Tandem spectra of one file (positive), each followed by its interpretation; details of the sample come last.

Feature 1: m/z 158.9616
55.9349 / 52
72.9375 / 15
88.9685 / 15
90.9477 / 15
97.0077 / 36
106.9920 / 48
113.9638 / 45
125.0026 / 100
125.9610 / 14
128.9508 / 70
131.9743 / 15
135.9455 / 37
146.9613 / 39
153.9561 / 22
Likely inorganic or metal-containing ion. Estimated probability 0.80. Elutes at 112 s.

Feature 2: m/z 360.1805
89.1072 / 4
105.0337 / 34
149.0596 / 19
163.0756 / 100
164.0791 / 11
Tentatively Di(propylene glycol) dibenzoate, CC(COCC(C)OC(=O)c1ccccc1)OC(=O)c1ccccc1 (C20H22O5, [M+NH4]+). Estimated probability 0.62. Elutes at 119 s.
Chance of each structure for C20H22O5 [M+NH4]+: Di(propylene glycol) dibenzoate, CC(COCC(C)OC(=O)c1ccccc1)OC(=O)c1ccccc1: 62%; 2-(2-benzoyloxypropoxy)propyl benzoate, CC(COC(=O)c1ccccc1)OCC(C)OC(=O)c1ccccc1: 14%; 2-(1-benzoyloxypropan-2-yloxy)propyl benzoate, CC(COC(=O)c1ccccc1)OC(C)COC(=O)c1ccccc1: 6%; 3-(3-benzoyloxypropoxy)propyl benzoate, O=C(OCCCOCCCOC(=O)c1ccccc1)c1ccccc1: 4%; other: 14%
Peaks: 105.0337: C7H5O+; 149.0596: C9H9O2+; 163.0756: C10H11O2+

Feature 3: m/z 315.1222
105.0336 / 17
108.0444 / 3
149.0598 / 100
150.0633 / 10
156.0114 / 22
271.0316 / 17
[M+H]+ of C18H18O5, probably Diethylene glycol dibenzoate, O=C(OCCOCCOC(=O)c1ccccc1)c1ccccc1. This scan alone may not settle the call. Estimated probability 0.81. Elutes at 119 s.
Chance of each structure for C18H18O5 [M+H]+: Diethylene glycol dibenzoate, O=C(OCCOCCOC(=O)c1ccccc1)c1ccccc1: 81%; other: 19%
Peaks: 105.0336: C7H5O+ benzoyl; 149.0598: C9H9O2+

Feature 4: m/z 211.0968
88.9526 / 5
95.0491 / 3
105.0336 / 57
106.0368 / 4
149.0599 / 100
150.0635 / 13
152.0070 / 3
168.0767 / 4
[M+H]+ of C11H14O4; a weak lead is 2-(2-Hydroxyethoxy)ethyl benzoate, O=C(OCCOCCO)c1ccccc1 or something close to it. Estimated probability 0.52. Elutes at 120 s.
Chance of each structure for C11H14O4 [M+H]+: 2-(2-Hydroxyethoxy)ethyl benzoate, O=C(OCCOCCO)c1ccccc1: 44%; other: 56%
Peaks: 105.0336: C7H5O+; 149.0599: C9H9O2+

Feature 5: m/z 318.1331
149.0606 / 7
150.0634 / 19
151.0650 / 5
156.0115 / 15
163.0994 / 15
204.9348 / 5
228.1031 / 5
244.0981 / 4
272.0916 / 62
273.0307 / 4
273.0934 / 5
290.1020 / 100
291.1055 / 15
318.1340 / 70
C17H20NO5+; most likely C17H19NO5 as [M+H]+. No structure assigned. Estimated probability 0.85. Elutes at 120 s.
Peaks: 149.0606: C9H9O2+; 163.0994: C10H13NO+•; 228.1031: C14H14NO2+; 272.0916: C15H14NO4+; 290.1020: C15H16NO5+; 318.1340: precursor

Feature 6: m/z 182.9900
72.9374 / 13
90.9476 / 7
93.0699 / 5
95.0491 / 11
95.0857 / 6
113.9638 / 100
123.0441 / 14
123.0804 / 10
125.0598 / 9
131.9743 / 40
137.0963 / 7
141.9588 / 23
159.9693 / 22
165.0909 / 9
Likely inorganic or metal-containing ion. This scan alone may not settle the call. Estimated probability 0.78. Elutes at 121 s.

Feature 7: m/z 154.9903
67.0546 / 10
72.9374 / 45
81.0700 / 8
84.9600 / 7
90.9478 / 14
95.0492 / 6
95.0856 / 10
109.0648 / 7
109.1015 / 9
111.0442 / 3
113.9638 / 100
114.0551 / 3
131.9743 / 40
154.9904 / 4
Likely inorganic or metal-containing ion. Estimated probability 0.80. Elutes at 121 s.

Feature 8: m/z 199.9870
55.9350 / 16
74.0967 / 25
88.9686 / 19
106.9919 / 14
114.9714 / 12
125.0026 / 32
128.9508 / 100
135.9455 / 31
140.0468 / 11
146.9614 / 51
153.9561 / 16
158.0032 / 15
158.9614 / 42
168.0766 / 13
Reads as iron adduct ion (FeC5H8N2O3+). Estimated probability 0.95. Elutes at 122 s.

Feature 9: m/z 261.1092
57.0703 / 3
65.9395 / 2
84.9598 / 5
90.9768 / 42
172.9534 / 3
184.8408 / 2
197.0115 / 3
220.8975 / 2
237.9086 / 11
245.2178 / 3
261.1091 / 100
The ion is C13H18NaO4+. Another ion of the same compound would help confirm this. Elutes at 122 s.

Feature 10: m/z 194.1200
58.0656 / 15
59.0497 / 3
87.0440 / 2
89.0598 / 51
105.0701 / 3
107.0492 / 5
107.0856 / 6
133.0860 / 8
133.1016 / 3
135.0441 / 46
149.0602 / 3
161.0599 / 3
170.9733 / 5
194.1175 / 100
C11H16NO2+; most likely C11H15NO2 as [M+H]+. No structure assigned. Estimated probability 0.85. Elutes at 122 s.
Peaks: 58.0656: C3H8N+; 59.0497: C3H7O+; 87.0440: C4H7O2+; 105.0701: C8H9+; 107.0492: C7H7O+; 107.0856: C8H11+; 133.1016: C10H13+; 135.0441: C8H7O2+; 149.0602: C9H9O2+; 194.1175: precursor

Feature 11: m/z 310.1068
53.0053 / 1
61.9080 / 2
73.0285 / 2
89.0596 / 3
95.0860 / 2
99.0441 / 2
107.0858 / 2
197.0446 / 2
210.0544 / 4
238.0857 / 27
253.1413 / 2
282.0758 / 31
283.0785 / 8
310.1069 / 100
Tentative composition C18H16NO4+. Estimated probability 0.58. Elutes at 123 s.
Peaks: 73.0285: C3H5O2+; 99.0441: C5H7O2+; 107.0858: C8H11+; 210.0544: C13H8NO2+; 238.0857: C15H12NO2+; 282.0758: C16H12NO4+; 310.1069: precursor

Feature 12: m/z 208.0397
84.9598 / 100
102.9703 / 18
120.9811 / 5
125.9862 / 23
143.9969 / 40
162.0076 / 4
Reads as calcium adduct ion (CaC7H10N3O2+). Estimated probability 0.80. Elutes at 124 s.

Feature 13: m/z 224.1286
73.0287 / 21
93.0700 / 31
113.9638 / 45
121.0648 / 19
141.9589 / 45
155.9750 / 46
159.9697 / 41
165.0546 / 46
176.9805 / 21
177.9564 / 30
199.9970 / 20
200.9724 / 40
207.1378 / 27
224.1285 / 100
The ion is C12H18NO3+. This scan alone may not settle the call. Some main peaks are unassigned, so the spectrum may be mixed. Elutes at 124 s.

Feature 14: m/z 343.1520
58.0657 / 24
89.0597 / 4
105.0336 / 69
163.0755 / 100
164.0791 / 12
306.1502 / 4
Tentatively Di(propylene glycol) dibenzoate, CC(COCC(C)OC(=O)c1ccccc1)OC(=O)c1ccccc1 (C20H22O5, [M+H]+). Class: Benzene and substituted derivatives. Estimated probability 0.60. Elutes at 126 s.
Chance of each structure for C20H22O5 [M+H]+: Di(propylene glycol) dibenzoate, CC(COCC(C)OC(=O)c1ccccc1)OC(=O)c1ccccc1: 60%; 2-(2-benzoyloxypropoxy)propyl benzoate, CC(COC(=O)c1ccccc1)OCC(C)OC(=O)c1ccccc1: 11%; 3-(3-benzoyloxypropoxy)propyl benzoate, O=C(OCCCOCCCOC(=O)c1ccccc1)c1ccccc1: 10%; 2-(1-benzoyloxypropan-2-yloxy)propyl benzoate, CC(COC(=O)c1ccccc1)OC(C)COC(=O)c1ccccc1: 9%; other: 10%
Peaks: 105.0336: C7H5O+; 163.0755: C10H11O2+

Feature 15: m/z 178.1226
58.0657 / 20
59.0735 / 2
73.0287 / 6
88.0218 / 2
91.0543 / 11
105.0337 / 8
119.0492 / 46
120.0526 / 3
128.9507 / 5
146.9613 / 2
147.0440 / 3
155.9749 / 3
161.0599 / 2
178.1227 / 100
C11H16NO+; most likely C11H16NO as [M]+. No structure assigned. Estimated probability 0.84. Elutes at 132 s.
Chance of each structure for C11H16NO [M]+: trimethyl(phenacyl)azanium, C[N+](C)(C)CC(=O)c1ccccc1: 53%; other: 47%
Peaks: 58.0657: C3H8N+; 91.0543: C7H7+; 105.0337: C7H5O+; 119.0492: C8H7O+; 178.1227: precursor

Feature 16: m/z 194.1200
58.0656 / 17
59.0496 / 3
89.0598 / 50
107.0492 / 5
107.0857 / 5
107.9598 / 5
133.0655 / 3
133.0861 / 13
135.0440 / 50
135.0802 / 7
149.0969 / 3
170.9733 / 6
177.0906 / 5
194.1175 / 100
C11H16NO2+; most likely C11H15NO2 as [M+H]+. No structure assigned. Estimated probability 0.85. Elutes at 133 s.
Peaks: 58.0656: C3H8N+; 59.0496: C3H7O+; 107.0492: C7H7O+; 107.0857: C8H11+; 133.0655: C9H9O+; 135.0440: C8H7O2+; 135.0802: C9H11O+; 149.0969: C10H13O+; 177.0906: C11H13O2+; 194.1175: precursor

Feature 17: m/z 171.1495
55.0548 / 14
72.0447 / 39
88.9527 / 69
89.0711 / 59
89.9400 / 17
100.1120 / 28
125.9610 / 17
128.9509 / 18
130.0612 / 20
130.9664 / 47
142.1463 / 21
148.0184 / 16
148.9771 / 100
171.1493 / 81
C9H19N2O+; most likely C9H18N2O as [M+H]+. No structure assigned. Some main peaks are unassigned, so the spectrum may be mixed. Elutes at 134 s.

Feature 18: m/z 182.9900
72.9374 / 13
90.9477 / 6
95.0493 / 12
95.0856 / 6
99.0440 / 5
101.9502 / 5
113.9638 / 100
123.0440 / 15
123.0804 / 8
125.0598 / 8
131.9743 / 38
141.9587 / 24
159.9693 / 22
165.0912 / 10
Likely inorganic or metal-containing ion. This scan alone may not settle the call. Estimated probability 0.78. Elutes at 137 s.

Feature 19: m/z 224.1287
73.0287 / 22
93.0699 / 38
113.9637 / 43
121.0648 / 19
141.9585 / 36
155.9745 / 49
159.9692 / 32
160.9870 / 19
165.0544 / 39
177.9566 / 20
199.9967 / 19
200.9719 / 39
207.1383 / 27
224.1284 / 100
The ion is C12H18NO3+. This scan alone may not settle the call. Some main peaks are unassigned, so the spectrum may be mixed. Elutes at 137 s.

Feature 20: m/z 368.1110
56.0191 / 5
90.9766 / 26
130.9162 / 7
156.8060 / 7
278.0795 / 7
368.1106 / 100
The ion is C18H19NNaO6+. Another ion of the same compound would help confirm this. Elutes at 139 s.

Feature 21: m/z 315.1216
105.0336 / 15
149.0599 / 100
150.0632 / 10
[M+H]+ of C18H18O5, probably Diethylene glycol dibenzoate, O=C(OCCOCCOC(=O)c1ccccc1)c1ccccc1. Estimated probability 0.84. Elutes at 142 s.
Chance of each structure for C18H18O5 [M+H]+: Diethylene glycol dibenzoate, O=C(OCCOCCOC(=O)c1ccccc1)c1ccccc1: 84%; other: 16%
Peaks: 105.0336: C7H5O+ benzoyl; 149.0599: C9H9O2+

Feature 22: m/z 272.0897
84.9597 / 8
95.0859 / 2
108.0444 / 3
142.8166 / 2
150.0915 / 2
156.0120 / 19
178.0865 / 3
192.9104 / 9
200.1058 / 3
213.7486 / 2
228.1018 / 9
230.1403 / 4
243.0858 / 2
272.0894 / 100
Tentative composition C13H15NNaO4+. This scan alone may not settle the call. Elutes at 142 s.

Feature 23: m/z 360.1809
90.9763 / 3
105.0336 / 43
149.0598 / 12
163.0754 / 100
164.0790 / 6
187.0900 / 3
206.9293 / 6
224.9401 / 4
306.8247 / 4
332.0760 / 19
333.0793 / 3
[M+NH4]+ of C20H22O5; a weak lead is Di(propylene glycol) dibenzoate, CC(COCC(C)OC(=O)c1ccccc1)OC(=O)c1ccccc1 or something close to it. This scan alone may not settle the call. Estimated probability 0.63. Elutes at 143 s.
Chance of each structure for C20H22O5 [M+NH4]+: Di(propylene glycol) dibenzoate, CC(COCC(C)OC(=O)c1ccccc1)OC(=O)c1ccccc1: 42%; 2-(2-benzoyloxypropoxy)propyl benzoate, CC(COC(=O)c1ccccc1)OCC(C)OC(=O)c1ccccc1: 14%; 2-(1-benzoyloxypropan-2-yloxy)propyl benzoate, CC(COC(=O)c1ccccc1)OC(C)COC(=O)c1ccccc1: 9%; 3-(3-benzoyloxypropoxy)propyl benzoate, O=C(OCCCOCCCOC(=O)c1ccccc1)c1ccccc1: 7%; other: 28%
Peaks: 105.0336: C7H5O+; 149.0598: C9H9O2+; 163.0754: C10H11O2+

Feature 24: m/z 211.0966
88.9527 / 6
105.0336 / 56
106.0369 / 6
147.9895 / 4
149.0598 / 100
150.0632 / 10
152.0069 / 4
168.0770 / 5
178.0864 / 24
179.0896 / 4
Tentatively 2-(2-Hydroxyethoxy)ethyl benzoate, O=C(OCCOCCO)c1ccccc1 (C11H14O4, [M+H]+). Class: Benzene and substituted derivatives. This scan alone may not settle the call. Estimated probability 0.69. Elutes at 144 s.
Chance of each structure for C11H14O4 [M+H]+: 2-(2-Hydroxyethoxy)ethyl benzoate, O=C(OCCOCCO)c1ccccc1: 69%; other: 31%
Peaks: 105.0336: C7H5O+; 149.0598: C9H9O2+

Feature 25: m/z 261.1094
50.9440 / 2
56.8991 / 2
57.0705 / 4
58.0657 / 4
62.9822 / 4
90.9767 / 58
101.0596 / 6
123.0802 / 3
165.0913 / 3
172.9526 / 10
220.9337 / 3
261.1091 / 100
The ion is C13H18NaO4+. Another ion of the same compound would help confirm this. Elutes at 147 s.

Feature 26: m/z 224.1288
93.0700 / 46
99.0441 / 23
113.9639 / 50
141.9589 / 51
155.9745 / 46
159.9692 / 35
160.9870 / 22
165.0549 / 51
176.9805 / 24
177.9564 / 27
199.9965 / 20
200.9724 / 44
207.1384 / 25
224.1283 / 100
Tentative composition C12H18NO3+. Some main peaks are unassigned, so the spectrum may be mixed. Elutes at 148 s.

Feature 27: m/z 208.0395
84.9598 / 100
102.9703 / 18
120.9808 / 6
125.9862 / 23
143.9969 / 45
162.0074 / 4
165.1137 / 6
Reads as calcium adduct ion (CaC7H10N3O2+). Estimated probability 0.80. Elutes at 149 s.

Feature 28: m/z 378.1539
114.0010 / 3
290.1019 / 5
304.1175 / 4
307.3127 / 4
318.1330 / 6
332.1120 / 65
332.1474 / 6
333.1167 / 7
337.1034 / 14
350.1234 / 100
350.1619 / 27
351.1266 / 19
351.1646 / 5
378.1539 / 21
Tentative composition C19H24NO7+. This scan alone may not settle the call. Estimated probability 0.73. Elutes at 150 s.
Peaks: 290.1019: C15H16NO5+; 304.1175: C16H18NO5+; 318.1330: C17H20NO5+; 332.1120: C17H18NO6+; 350.1234: C17H20NO7+; 378.1539: precursor

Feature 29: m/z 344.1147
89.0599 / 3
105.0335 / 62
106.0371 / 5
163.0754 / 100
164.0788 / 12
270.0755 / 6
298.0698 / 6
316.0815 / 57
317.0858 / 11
Tentative composition C18H18NO6+. This scan alone may not settle the call. Estimated probability 0.73. Elutes at 151 s.
Peaks: 105.0335: C7H5O+; 163.0754: C10H11O2+; 270.0755: C15H12NO4+; 298.0698: C16H12NO5+; 316.0815: C16H14NO6+

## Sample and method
Organism or sample type: Homo sapiens
Instrument: Q Exactive
Study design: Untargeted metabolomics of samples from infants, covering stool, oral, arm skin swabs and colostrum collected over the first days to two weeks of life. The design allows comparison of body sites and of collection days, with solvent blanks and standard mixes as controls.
Extract: ethanol-water (9:1)
Run type: standard
Method: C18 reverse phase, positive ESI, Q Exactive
Tags: SEED, untargeted metabolomics, fecal
